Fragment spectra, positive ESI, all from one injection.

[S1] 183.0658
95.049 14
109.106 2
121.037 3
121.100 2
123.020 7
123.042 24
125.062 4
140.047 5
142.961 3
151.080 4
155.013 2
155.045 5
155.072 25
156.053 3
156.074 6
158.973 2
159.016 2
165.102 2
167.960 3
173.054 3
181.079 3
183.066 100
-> Best ion formula, uncertain: C9H11O4+. This scan alone may not settle the call. Elutes at 2.6 min.

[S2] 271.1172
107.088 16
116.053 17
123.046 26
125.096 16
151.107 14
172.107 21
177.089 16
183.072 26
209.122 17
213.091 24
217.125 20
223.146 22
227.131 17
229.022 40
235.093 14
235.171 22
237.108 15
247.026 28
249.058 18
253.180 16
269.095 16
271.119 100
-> No confident formula. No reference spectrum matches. Elutes at 2.6 min.

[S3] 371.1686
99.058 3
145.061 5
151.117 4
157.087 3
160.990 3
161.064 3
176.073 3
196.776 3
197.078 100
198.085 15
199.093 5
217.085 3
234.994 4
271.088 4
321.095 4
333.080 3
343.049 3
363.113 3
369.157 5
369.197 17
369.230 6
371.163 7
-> Likely formula C8H14O4 ([2M+Na]+, ion C16H28NaO8+). This ion alone may not settle the call. Elutes at 2.6 min.
Peak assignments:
199.093 = C8H16NaO4+
197.078 = C8H14NaO4+

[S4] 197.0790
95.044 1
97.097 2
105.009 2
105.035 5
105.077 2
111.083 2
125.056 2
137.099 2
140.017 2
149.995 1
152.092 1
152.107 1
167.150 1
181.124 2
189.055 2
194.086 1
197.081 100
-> Composition C8H14NaO4+; not identified further. This ion alone may not settle the call. Elutes at 2.7 min.

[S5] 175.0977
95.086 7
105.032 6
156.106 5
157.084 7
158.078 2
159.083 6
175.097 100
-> Composition C8H15O4+; not identified further. This scan alone may not settle the call. Elutes at 2.7 min.

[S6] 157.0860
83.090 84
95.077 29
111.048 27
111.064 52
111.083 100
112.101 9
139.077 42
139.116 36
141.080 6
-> Composition C8H13O3+; not identified further. This scan alone may not settle the call. Elutes at 2.7 min.

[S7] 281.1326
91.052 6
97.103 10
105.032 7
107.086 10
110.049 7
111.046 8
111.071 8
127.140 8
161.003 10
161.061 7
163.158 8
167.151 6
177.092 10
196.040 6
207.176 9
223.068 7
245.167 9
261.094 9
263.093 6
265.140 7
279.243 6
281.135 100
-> Best ion formula, uncertain: C13H22NaO5+. This ion alone may not settle the call. Elutes at 2.7 min.

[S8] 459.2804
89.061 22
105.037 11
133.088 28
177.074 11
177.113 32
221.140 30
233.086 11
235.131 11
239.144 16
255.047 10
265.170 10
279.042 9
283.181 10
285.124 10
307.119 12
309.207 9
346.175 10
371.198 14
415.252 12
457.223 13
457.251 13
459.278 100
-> Composition C20H43O11+; not identified further. This scan alone may not settle the call. Elutes at 2.7 min.

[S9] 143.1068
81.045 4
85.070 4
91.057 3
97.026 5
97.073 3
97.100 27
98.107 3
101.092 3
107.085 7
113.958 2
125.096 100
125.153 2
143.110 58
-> Mass differences fit H2O to 125.096. Ranked ion formulas (unconfirmed): C8H15O2+ 0.90. If right, neutral C8H14O2, [M+H]+. If C8H15O2+: peaks explained: 125.096 C8H13O+, 107.085 C8H11+, 97.100 C7H13+. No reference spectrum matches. Elutes at 2.7 min.

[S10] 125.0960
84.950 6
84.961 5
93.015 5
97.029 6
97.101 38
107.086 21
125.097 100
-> Composition C8H13O+; not identified further. This scan alone may not settle the call. Elutes at 2.7 min.
Peak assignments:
125.097 = C8H13O+ precursor
107.086 = C8H11+ (loss of H2O)
97.101 = C7H13+ (loss of CO)

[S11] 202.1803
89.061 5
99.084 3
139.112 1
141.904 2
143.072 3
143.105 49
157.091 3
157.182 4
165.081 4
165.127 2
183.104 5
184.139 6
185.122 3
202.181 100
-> Composition C11H24NO2+; not identified further. This scan alone may not settle the call. Elutes at 2.7 min.

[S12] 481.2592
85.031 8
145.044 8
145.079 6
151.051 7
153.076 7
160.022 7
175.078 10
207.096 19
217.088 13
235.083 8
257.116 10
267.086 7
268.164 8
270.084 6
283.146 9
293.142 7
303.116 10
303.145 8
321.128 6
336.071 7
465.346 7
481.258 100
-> Best ion formula, uncertain: C20H42NaO11+. This ion alone may not settle the call. Elutes at 2.7 min.

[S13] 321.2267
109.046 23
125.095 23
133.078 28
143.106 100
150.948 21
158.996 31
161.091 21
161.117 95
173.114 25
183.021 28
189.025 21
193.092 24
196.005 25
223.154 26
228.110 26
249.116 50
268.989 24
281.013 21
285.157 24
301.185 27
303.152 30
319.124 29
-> Best ion formula, uncertain: C16H33O6+. Some main peaks are unassigned, so the spectrum may be mixed. Elutes at 2.7 min.

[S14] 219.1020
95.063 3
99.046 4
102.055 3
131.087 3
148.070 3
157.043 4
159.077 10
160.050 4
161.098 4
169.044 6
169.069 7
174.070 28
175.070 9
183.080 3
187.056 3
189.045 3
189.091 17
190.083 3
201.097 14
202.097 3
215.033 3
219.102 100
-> Composition C13H15O3+; not identified further. This scan alone may not settle the call. Elutes at 2.7 min.

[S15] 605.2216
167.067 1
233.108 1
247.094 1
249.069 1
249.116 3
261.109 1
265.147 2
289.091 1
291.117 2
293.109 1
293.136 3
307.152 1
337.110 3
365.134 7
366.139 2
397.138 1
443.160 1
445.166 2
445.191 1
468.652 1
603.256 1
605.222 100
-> Tentatively Lyoniresinol 9'-glucoside, COc1cc(C2c3c(cc(OC)c(O)c3OC)CC(CO)C2COC2OC(CO)C(O)C(O)C2O)cc(OC)c1O or a related isomer (C28H38O13, [M+Na]+). This scan alone may not settle the call. Elutes at 2.7 min.
Peak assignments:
605.222 = C28H38NaO13+ precursor
443.160 = C20H27O11+
397.138 = C15H25O12+
365.134 = C20H22NaO5+
261.109 = C13H18NaO4+
167.067 = C7H12NaO3+
Structure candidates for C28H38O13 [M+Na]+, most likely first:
Lyoniresinol 9'-glucoside, COc1cc(C2c3c(cc(OC)c(O)c3OC)CC(CO)C2COC2OC(CO)C(O)C(O)C2O)cc(OC)c1O: 0.52
something else: 0.48

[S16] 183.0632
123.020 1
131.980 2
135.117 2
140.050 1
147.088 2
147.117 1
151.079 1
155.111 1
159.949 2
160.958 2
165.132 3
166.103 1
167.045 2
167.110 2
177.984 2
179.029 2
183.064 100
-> Best ion formula, uncertain: C9H11O4+. This scan alone may not settle the call. Elutes at 2.7 min.

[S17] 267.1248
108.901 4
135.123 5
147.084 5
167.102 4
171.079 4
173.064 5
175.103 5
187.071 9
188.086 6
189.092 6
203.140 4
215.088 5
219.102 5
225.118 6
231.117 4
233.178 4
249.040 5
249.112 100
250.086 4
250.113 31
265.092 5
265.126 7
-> Tentatively fepitrizol, Cn1nc(-c2cccnc2)nc1-c1ccccc1CO (C15H14N4O, [M+H]+). This scan alone may not settle the call. Elutes at 2.7 min.
Peak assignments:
249.112 = C15H13N4+ (loss of H2O)
Structure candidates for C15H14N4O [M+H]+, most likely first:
fepitrizol, Cn1nc(-c2cccnc2)nc1-c1ccccc1CO: 0.63
something else: 0.37

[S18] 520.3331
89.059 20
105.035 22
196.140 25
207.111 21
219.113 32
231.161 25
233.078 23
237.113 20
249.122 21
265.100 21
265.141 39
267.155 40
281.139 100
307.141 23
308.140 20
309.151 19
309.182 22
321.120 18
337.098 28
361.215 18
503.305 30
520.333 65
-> Best ion formula, uncertain: C22H50NO12+. This scan alone may not settle the call. Some main peaks are unassigned, so the spectrum may be mixed. Elutes at 2.8 min.

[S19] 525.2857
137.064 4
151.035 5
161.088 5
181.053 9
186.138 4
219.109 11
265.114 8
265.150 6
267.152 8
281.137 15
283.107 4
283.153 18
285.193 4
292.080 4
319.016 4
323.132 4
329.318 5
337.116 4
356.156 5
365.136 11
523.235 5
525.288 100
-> Composition C22H46NaO12+; not identified further. This ion alone may not settle the call. Elutes at 2.8 min.

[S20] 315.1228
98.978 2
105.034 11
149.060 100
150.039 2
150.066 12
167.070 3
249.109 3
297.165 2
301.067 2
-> Likely Diethylene glycol dibenzoate, O=C(OCCOCCOC(=O)c1ccccc1)c1ccccc1 (C18H18O5, [M+H]+). Elutes at 2.8 min.
Peak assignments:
149.060 = C9H9O2+ (piece *CCOC(=O)c1ccccc1)
105.034 = C7H5O+ benzoyl
Structure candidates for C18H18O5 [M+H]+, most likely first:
Diethylene glycol dibenzoate, O=C(OCCOCCOC(=O)c1ccccc1)c1ccccc1: 0.83
something else: 0.17

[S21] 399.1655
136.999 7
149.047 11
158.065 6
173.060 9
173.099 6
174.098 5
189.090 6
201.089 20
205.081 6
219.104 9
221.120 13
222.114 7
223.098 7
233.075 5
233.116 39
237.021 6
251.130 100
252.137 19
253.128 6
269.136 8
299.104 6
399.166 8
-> Ranked ion formulas (unconfirmed): C20H23N4O5+ 0.22. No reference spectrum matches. Elutes at 2.9 min.

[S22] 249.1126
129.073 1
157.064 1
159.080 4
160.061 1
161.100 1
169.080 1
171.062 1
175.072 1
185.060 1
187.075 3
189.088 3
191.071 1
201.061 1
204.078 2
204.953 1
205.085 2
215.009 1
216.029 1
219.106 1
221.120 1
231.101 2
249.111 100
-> Best ion formula, uncertain: C14H17O4+. Elutes at 2.9 min.

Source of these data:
Sample origin: Homo sapiens
Mass spectrometer: maXis
Treatment: decomposition of donor body outdoors
Method: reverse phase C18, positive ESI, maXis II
Material: skin swab
Extract: 80% methanol
Clinical group: deceased
Dataset: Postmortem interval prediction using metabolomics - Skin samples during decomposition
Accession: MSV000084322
